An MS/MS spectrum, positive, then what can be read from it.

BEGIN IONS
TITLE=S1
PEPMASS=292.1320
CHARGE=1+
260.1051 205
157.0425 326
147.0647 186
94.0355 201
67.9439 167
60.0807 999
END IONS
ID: Losses from the precursor: CH4O to 260.1051. By mass alone: 147.0647 C6H11O4+, 60.0807 C3H10N+. Formula candidates: C11H22N3O4S+, score 0.08. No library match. Elutes at 5.1 min. Collision energy 50.

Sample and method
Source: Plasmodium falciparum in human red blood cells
Instrument: Thermo Orbitrap Exploris 240
Time: 8 h
Material: red blood cells
Strain: PfD7-GFP
Health: infected
Treatment: vehicle (DMSO)
Sample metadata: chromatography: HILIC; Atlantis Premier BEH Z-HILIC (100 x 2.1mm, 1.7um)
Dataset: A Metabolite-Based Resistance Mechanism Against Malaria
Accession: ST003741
